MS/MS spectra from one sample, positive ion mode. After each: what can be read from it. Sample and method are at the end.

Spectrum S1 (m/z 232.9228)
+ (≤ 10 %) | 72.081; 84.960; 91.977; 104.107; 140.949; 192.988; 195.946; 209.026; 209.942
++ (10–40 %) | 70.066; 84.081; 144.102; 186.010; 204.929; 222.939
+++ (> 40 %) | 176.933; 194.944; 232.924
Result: Reads as inorganic or metal-containing ion. This scan alone may not settle the call. Confidence 0.78. tR 0.2 min.

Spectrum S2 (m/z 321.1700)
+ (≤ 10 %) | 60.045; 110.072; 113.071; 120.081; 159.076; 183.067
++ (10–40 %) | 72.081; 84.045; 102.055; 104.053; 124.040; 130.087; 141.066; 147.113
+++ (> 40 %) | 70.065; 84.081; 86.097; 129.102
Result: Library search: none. Formula: undetermined. Fragments with one fitting formula: 159.076 C6H11N2O3+, 147.113 C6H15N2O2+, 141.066 C6H9N2O2+, 130.087 C6H12NO2+, 129.102 C6H13N2O+, 120.081 C8H10N+, 113.071 C5H9N2O+, 110.072 C5H8N3+, 102.055 C4H8NO2+, 86.097 C5H12N+, 84.081 C5H10N+, 84.045 C4H6NO+, 72.081 C4H10N+, 70.065 C4H8N+, 60.045 C2H6NO+. tR 0.5 min.

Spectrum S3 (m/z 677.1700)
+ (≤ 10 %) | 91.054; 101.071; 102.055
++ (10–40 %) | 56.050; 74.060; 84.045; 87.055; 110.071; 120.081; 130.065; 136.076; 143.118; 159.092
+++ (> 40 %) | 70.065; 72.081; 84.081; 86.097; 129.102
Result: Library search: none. Candidate ion formulas, none certain: C25H34N4O16P+, score 0.09. Fragments with one fitting formula: 159.092 C10H11N2+, 143.118 C7H15N2O+, 136.076 C8H10NO+, 130.065 C9H8N+, 129.102 C6H13N2O+, 120.081 C8H10N+, 110.071 C5H8N3+, 102.055 C4H8NO2+, 101.071 C4H9N2O+, 91.054 C7H7+, 87.055 C3H7N2O+, 86.097 C5H12N+, 84.081 C5H10N+, 84.045 C4H6NO+, 74.060 C3H8NO+, 72.081 C4H10N+, 70.065 C4H8N+, 56.050 C3H6N+. tR 3.4 min.

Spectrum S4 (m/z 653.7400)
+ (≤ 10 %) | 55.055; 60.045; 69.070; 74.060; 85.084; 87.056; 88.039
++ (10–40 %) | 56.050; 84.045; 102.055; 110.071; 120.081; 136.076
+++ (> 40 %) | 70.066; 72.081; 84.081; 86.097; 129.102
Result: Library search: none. Formula: undetermined. Fragments with one fitting formula: 136.076 C8H10NO+, 129.102 C6H13N2O+, 120.081 C8H10N+, 110.071 C5H8N3+, 102.055 C4H8NO2+, 88.039 C3H6NO2+, 87.056 C3H7N2O+, 86.097 C5H12N+, 84.081 C5H10N+, 84.045 C4H6NO+, 74.060 C3H8NO+, 72.081 C4H10N+, 70.066 C4H8N+, 56.050 C3H6N+, 55.055 C4H7+. tR 3.5 min.

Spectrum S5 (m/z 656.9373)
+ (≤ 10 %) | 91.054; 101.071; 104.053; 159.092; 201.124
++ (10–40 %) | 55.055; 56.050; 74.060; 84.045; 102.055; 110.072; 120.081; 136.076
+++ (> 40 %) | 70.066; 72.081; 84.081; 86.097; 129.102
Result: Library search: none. Formula: undetermined. Fragments with one fitting formula: 159.092 C10H11N2+, 136.076 C8H10NO+, 129.102 C6H13N2O+, 120.081 C8H10N+, 110.072 C5H8N3+, 102.055 C4H8NO2+, 101.071 C4H9N2O+, 91.054 C7H7+, 86.097 C5H12N+, 84.081 C5H10N+, 84.045 C4H6NO+, 74.060 C3H8NO+, 72.081 C4H10N+, 70.066 C4H8N+, 56.050 C3H6N+, 55.055 C4H7+. tR 3.5 min.

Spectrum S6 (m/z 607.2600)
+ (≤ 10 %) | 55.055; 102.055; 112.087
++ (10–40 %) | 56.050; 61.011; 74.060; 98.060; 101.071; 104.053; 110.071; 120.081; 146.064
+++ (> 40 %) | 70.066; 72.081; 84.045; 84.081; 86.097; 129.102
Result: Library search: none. Formula: undetermined. Fragments with one fitting formula: 129.102 C6H13N2O+, 120.081 C8H10N+, 112.087 C5H10N3+, 110.071 C5H8N3+, 102.055 C4H8NO2+, 101.071 C4H9N2O+, 98.060 C5H8NO+, 86.097 C5H12N+, 84.081 C5H10N+, 84.045 C4H6NO+, 74.060 C3H8NO+, 72.081 C4H10N+, 70.066 C4H8N+, 56.050 C3H6N+, 55.055 C4H7+. tR 3.6 min.

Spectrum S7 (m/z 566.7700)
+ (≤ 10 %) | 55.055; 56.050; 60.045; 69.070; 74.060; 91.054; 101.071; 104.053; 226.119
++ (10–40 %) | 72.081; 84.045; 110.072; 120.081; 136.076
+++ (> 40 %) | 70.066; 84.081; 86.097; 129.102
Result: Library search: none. Formula: undetermined. Fragments with one fitting formula: 136.076 C8H10NO+, 129.102 C6H13N2O+, 120.081 C8H10N+, 110.072 C5H8N3+, 91.054 C7H7+, 86.097 C5H12N+, 84.081 C5H10N+, 84.045 C4H6NO+, 74.060 C3H8NO+, 72.081 C4H10N+, 70.066 C4H8N+, 69.070 C5H9+, 56.050 C3H6N+, 55.055 C4H7+. tR 3.6 min.

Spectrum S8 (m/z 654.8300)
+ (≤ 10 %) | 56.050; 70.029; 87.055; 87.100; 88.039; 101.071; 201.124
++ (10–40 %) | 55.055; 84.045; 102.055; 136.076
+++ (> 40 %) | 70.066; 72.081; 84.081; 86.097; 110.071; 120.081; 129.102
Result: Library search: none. Formula: undetermined. Fragments with one fitting formula: 136.076 C8H10NO+, 129.102 C6H13N2O+, 120.081 C8H10N+, 110.071 C5H8N3+, 102.055 C4H8NO2+, 101.071 C4H9N2O+, 88.039 C3H6NO2+, 87.055 C3H7N2O+, 86.097 C5H12N+, 84.081 C5H10N+, 84.045 C4H6NO+, 72.081 C4H10N+, 70.066 C4H8N+, 70.029 C3H4NO+, 56.050 C3H6N+, 55.055 C4H7+. tR 3.7 min.

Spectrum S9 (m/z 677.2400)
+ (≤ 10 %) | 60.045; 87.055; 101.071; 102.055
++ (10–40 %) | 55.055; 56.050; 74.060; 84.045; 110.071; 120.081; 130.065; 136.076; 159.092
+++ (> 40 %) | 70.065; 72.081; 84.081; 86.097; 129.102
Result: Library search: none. Candidate ion formulas, none certain: C28H41N2O17+, score 0.56. Assuming C28H41N2O17+: fragment formulas: 159.092 C10H11N2+, 136.076 C8H10NO+, 130.065 C9H8N+, 129.102 C6H13N2O+, 120.081 C8H10N+, 102.055 C4H8NO2+, 101.071 C4H9N2O+, 87.055 C3H7N2O+, 86.097 C5H12N+, 84.081 C5H10N+, 84.045 C4H6NO+, 74.060 C3H8NO+, 72.081 C4H10N+, 70.065 C4H8N+, 60.045 C2H6NO+, 56.050 C3H6N+, 55.055 C4H7+. tR 3.7 min.

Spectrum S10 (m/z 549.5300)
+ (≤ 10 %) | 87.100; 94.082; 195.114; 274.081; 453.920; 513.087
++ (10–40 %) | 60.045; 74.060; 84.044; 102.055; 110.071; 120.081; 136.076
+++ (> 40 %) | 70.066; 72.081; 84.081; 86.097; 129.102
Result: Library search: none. Formula: undetermined. Fragments with one fitting formula: 136.076 C8H10NO+, 120.081 C8H10N+, 110.071 C5H8N3+, 102.055 C4H8NO2+, 86.097 C5H12N+, 84.081 C5H10N+, 84.044 C4H6NO+, 74.060 C3H8NO+, 72.081 C4H10N+, 70.066 C4H8N+, 60.045 C2H6NO+. tR 3.7 min.

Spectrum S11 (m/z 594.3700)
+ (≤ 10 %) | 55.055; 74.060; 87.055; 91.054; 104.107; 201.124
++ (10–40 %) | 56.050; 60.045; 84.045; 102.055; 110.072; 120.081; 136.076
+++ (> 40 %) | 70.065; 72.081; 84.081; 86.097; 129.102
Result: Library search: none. Formula: undetermined. Fragments with one fitting formula: 136.076 C8H10NO+, 129.102 C6H13N2O+, 120.081 C8H10N+, 110.072 C5H8N3+, 104.107 C5H14NO+, 102.055 C4H8NO2+, 86.097 C5H12N+, 84.081 C5H10N+, 84.045 C4H6NO+, 72.081 C4H10N+, 70.065 C4H8N+, 60.045 C2H6NO+, 56.050 C3H6N+. tR 3.7 min.

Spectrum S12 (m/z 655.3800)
++ (10–40 %) | 55.055 [C4H7+]; 56.050 [C3H6N+]; 60.045 [C2H6NO+]; 69.070 [C5H9+]; 74.060 [C3H8NO+]; 101.071 [C4H9N2O+]; 102.055 [C4H8NO2+]; 110.071 [C5H8N3+]; 130.065 [C9H8N+]; 159.091 [C10H11N2+]
+++ (> 40 %) | 70.065 [C4H8N+]; 72.081 [C4H10N+]; 84.045 [C4H6NO+]; 84.081 [C5H10N+]; 86.097 [C5H12N+]; 120.081 [C8H10N+]; 129.102 [C6H13N2O+]; 136.076 [C8H10NO+]
Result: Best ion formula, uncertain: C34H51N6O7+. Another ion of the same compound would help confirm this. Confidence 0.77. tR 3.9 min.

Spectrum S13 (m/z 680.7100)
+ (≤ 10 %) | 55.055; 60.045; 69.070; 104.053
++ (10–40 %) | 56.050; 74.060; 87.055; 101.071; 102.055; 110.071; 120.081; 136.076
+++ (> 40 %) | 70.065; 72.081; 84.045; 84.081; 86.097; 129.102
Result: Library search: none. Formula: undetermined. Fragments with one fitting formula: 136.076 C8H10NO+, 129.102 C6H13N2O+, 120.081 C8H10N+, 110.071 C5H8N3+, 102.055 C4H8NO2+, 101.071 C4H9N2O+, 87.055 C3H7N2O+, 86.097 C5H12N+, 84.081 C5H10N+, 84.045 C4H6NO+, 74.060 C3H8NO+, 72.081 C4H10N+, 70.065 C4H8N+, 69.070 C5H9+, 60.045 C2H6NO+, 56.050 C3H6N+, 55.055 C4H7+. tR 4.1 min.

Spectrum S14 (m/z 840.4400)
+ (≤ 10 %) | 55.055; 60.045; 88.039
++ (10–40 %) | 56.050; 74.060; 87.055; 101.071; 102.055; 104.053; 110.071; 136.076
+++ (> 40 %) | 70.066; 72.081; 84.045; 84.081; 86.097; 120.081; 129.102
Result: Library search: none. Formula: undetermined. Fragments with one fitting formula: 136.076 C8H10NO+, 129.102 C6H13N2O+, 120.081 C8H10N+, 110.071 C5H8N3+, 102.055 C4H8NO2+, 101.071 C4H9N2O+, 88.039 C3H6NO2+, 87.055 C3H7N2O+, 86.097 C5H12N+, 84.081 C5H10N+, 84.045 C4H6NO+, 74.060 C3H8NO+, 72.081 C4H10N+, 70.066 C4H8N+, 60.045 C2H6NO+, 56.050 C3H6N+, 55.055 C4H7+. tR 4.2 min.

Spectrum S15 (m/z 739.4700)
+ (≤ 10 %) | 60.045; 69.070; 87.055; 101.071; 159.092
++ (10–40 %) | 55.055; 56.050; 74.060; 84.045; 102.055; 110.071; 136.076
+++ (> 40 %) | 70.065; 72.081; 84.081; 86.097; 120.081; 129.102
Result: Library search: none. Formula: undetermined. Fragments with one fitting formula: 159.092 C10H11N2+, 136.076 C8H10NO+, 129.102 C6H13N2O+, 120.081 C8H10N+, 110.071 C5H8N3+, 102.055 C4H8NO2+, 101.071 C4H9N2O+, 87.055 C3H7N2O+, 86.097 C5H12N+, 84.081 C5H10N+, 84.045 C4H6NO+, 74.060 C3H8NO+, 72.081 C4H10N+, 70.065 C4H8N+, 69.070 C5H9+, 60.045 C2H6NO+, 56.050 C3H6N+, 55.055 C4H7+. tR 4.5 min.

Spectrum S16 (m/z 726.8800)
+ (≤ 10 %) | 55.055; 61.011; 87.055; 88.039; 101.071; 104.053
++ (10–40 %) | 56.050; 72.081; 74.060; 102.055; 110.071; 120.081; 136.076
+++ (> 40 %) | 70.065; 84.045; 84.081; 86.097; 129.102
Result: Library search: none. Formula: undetermined. Fragments with one fitting formula: 136.076 C8H10NO+, 129.102 C6H13N2O+, 120.081 C8H10N+, 110.071 C5H8N3+, 102.055 C4H8NO2+, 101.071 C4H9N2O+, 88.039 C3H6NO2+, 87.055 C3H7N2O+, 86.097 C5H12N+, 84.081 C5H10N+, 84.045 C4H6NO+, 74.060 C3H8NO+, 72.081 C4H10N+, 70.065 C4H8N+, 56.050 C3H6N+, 55.055 C4H7+. tR 4.5 min.

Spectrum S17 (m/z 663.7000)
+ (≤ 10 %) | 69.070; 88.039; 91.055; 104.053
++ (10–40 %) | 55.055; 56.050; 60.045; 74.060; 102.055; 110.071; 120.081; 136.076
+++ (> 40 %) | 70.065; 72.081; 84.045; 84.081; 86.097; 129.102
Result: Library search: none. Formula: undetermined. Fragments with one fitting formula: 129.102 C6H13N2O+, 120.081 C8H10N+, 110.071 C5H8N3+, 102.055 C4H8NO2+, 91.055 C7H7+, 88.039 C3H6NO2+, 86.097 C5H12N+, 84.081 C5H10N+, 84.045 C4H6NO+, 74.060 C3H8NO+, 72.081 C4H10N+, 70.065 C4H8N+, 69.070 C5H9+, 60.045 C2H6NO+, 56.050 C3H6N+, 55.055 C4H7+. tR 4.5 min.

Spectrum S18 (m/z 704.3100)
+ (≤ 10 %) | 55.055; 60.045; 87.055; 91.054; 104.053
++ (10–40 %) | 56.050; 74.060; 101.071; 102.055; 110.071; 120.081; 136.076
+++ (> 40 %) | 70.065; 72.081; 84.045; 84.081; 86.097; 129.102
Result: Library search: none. Formula: undetermined. Fragments with one fitting formula: 136.076 C8H10NO+, 129.102 C6H13N2O+, 120.081 C8H10N+, 110.071 C5H8N3+, 102.055 C4H8NO2+, 101.071 C4H9N2O+, 91.054 C7H7+, 87.055 C3H7N2O+, 86.097 C5H12N+, 84.081 C5H10N+, 84.045 C4H6NO+, 74.060 C3H8NO+, 72.081 C4H10N+, 70.065 C4H8N+, 60.045 C2H6NO+, 56.050 C3H6N+, 55.055 C4H7+. tR 4.5 min.

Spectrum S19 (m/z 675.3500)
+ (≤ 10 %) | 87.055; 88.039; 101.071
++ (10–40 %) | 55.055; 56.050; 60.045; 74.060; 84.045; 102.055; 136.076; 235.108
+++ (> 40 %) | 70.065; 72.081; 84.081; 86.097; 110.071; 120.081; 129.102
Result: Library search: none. Formula: undetermined. Fragments with one fitting formula: 136.076 C8H10NO+, 129.102 C6H13N2O+, 120.081 C8H10N+, 110.071 C5H8N3+, 102.055 C4H8NO2+, 101.071 C4H9N2O+, 88.039 C3H6NO2+, 87.055 C3H7N2O+, 86.097 C5H12N+, 84.081 C5H10N+, 84.045 C4H6NO+, 74.060 C3H8NO+, 72.081 C4H10N+, 70.065 C4H8N+, 60.045 C2H6NO+, 56.050 C3H6N+, 55.055 C4H7+. tR 4.6 min.

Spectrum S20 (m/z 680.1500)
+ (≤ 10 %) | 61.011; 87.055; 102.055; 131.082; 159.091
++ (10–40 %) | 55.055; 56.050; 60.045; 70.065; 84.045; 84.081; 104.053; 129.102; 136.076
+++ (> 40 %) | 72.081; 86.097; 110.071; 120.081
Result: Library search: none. Formula: undetermined. Fragments with one fitting formula: 159.091 C10H11N2+, 136.076 C8H10NO+, 131.082 C5H11N2O2+, 129.102 C6H13N2O+, 120.081 C8H10N+, 110.071 C5H8N3+, 102.055 C4H8NO2+, 87.055 C3H7N2O+, 86.097 C5H12N+, 84.081 C5H10N+, 84.045 C4H6NO+, 72.081 C4H10N+, 70.065 C4H8N+, 60.045 C2H6NO+, 56.050 C3H6N+, 55.055 C4H7+. tR 4.7 min.

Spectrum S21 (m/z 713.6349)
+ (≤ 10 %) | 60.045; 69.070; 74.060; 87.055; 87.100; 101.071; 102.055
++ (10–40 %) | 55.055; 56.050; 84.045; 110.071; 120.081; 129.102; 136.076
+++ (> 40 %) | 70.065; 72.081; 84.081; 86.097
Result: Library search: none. Candidate ion formulas, none certain: C49H81N2O+, score 0.16. Fragments with one fitting formula: 136.076 C8H10NO+, 129.102 C6H13N2O+, 120.081 C8H10N+, 110.071 C5H8N3+, 102.055 C4H8NO2+, 101.071 C4H9N2O+, 87.055 C3H7N2O+, 86.097 C5H12N+, 84.081 C5H10N+, 84.045 C4H6NO+, 74.060 C3H8NO+, 72.081 C4H10N+, 70.065 C4H8N+, 69.070 C5H9+, 60.045 C2H6NO+, 56.050 C3H6N+, 55.055 C4H7+. tR 4.8 min.

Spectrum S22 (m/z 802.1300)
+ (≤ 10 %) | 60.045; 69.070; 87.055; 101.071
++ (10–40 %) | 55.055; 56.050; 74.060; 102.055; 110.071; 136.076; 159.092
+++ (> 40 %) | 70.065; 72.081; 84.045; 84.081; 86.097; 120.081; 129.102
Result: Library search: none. Formula: undetermined. Fragments with one fitting formula: 159.092 C10H11N2+, 136.076 C8H10NO+, 129.102 C6H13N2O+, 120.081 C8H10N+, 110.071 C5H8N3+, 102.055 C4H8NO2+, 101.071 C4H9N2O+, 87.055 C3H7N2O+, 86.097 C5H12N+, 84.081 C5H10N+, 84.045 C4H6NO+, 74.060 C3H8NO+, 72.081 C4H10N+, 70.065 C4H8N+, 69.070 C5H9+, 60.045 C2H6NO+, 56.050 C3H6N+, 55.055 C4H7+. tR 4.8 min.

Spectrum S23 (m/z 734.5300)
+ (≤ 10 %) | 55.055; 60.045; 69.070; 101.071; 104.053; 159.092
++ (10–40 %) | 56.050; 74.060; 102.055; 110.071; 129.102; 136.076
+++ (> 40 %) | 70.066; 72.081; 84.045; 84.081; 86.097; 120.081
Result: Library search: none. Candidate ion formulas, none certain: C41H72N3O8+, score 0.13. Fragments with one fitting formula: 159.092 C10H11N2+, 136.076 C8H10NO+, 129.102 C6H13N2O+, 120.081 C8H10N+, 110.071 C5H8N3+, 102.055 C4H8NO2+, 101.071 C4H9N2O+, 86.097 C5H12N+, 84.081 C5H10N+, 84.045 C4H6NO+, 74.060 C3H8NO+, 72.081 C4H10N+, 70.066 C4H8N+, 69.070 C5H9+, 60.045 C2H6NO+, 56.050 C3H6N+, 55.055 C4H7+. tR 4.9 min.

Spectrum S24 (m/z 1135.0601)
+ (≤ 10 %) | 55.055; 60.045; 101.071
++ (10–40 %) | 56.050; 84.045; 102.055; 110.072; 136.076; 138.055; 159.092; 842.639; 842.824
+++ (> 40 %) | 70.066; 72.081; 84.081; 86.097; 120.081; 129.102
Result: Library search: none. Formula: undetermined. Fragments with one fitting formula: 159.092 C10H11N2+, 138.055 C7H8NO2+, 136.076 C8H10NO+, 129.102 C6H13N2O+, 120.081 C8H10N+, 110.072 C5H8N3+, 102.055 C4H8NO2+, 101.071 C4H9N2O+, 86.097 C5H12N+, 84.081 C5H10N+, 84.045 C4H6NO+, 72.081 C4H10N+, 70.066 C4H8N+, 60.045 C2H6NO+, 56.050 C3H6N+, 55.055 C4H7+. tR 4.9 min.

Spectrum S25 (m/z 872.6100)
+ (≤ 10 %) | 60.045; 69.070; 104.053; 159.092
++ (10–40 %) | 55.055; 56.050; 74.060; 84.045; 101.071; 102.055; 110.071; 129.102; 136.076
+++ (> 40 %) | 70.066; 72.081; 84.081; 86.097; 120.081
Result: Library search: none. Formula: undetermined. Fragments with one fitting formula: 159.092 C10H11N2+, 136.076 C8H10NO+, 129.102 C6H13N2O+, 120.081 C8H10N+, 110.071 C5H8N3+, 102.055 C4H8NO2+, 101.071 C4H9N2O+, 86.097 C5H12N+, 84.081 C5H10N+, 84.045 C4H6NO+, 74.060 C3H8NO+, 72.081 C4H10N+, 70.066 C4H8N+, 69.070 C5H9+, 60.045 C2H6NO+, 56.050 C3H6N+, 55.055 C4H7+. tR 5.0 min.

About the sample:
Organism or sample type: Mus musculus
Mass spectrometer: Q Exactive
Preparation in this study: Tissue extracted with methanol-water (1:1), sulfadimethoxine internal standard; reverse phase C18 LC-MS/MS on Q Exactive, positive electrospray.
Sample: method: reverse phase C18, positive ESI, Q Exactive; extract: methanol-water (1:1); material: ileum
Title: ABX 3D Mouse Plates 1-16
